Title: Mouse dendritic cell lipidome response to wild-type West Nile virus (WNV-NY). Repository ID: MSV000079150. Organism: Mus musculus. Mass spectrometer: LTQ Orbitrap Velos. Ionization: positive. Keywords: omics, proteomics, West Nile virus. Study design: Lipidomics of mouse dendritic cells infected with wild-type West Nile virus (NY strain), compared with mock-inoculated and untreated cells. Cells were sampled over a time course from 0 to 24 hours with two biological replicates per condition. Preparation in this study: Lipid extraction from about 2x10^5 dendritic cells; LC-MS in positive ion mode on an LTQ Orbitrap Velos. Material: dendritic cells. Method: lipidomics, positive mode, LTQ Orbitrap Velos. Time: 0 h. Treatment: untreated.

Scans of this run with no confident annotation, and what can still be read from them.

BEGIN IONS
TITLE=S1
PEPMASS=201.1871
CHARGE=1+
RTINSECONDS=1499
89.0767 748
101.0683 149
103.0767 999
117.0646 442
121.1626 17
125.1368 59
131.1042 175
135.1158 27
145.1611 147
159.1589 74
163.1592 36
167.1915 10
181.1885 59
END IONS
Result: Ion C12H25O2+, likely [M+H]+ of C12H24O2; structure open. Some main peaks are unassigned, so the spectrum may be mixed.

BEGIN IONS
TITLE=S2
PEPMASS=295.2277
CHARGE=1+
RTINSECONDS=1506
93.0711 149 C7H9+
95.0495 134 C6H7O+
95.0867 927 C7H11+
96.0902 146
97.1025 553 C7H13+
99.0813 140 C6H11O+
107.0870 343 C8H11+
109.1024 999 C8H13+
110.1050 164
119.0867 222 C9H11+
121.1024 294 C9H13+
123.1180 452 C9H15+
125.0975 172 C8H13O+
133.1026 220 C10H13+
135.1186 395 C10H15+
136.1216 193
137.1338 256 C10H17+
141.0710 215 C11H9+
147.1178 176 C11H15+
149.1335 294 C11H17+
151.1129 251 C10H15O+
151.1496 177 C11H19+
159.0826 168 C11H11O+
160.9956 129
161.1338 252 C12H17+
163.1146 131 C11H15O+
165.1294 231 C11H17O+
221.1350 176
221.1557 129 C14H21O2+ loss of C4H10O
225.1310 266
237.9982 127
239.0489 915
239.1460 260
252.2346 213
277.2117 269
278.2237 205
END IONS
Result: Ion formula probably C18H31O3+.

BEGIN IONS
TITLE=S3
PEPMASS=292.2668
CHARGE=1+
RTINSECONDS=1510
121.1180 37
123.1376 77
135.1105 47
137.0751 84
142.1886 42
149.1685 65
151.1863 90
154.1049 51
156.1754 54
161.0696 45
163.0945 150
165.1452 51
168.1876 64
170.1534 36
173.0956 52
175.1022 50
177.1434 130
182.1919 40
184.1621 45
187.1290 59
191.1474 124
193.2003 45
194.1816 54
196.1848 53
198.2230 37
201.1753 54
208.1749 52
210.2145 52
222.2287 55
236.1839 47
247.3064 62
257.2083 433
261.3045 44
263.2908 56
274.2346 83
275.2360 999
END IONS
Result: Ion formula probably C19H34NO+. A better scan would help confirm this.
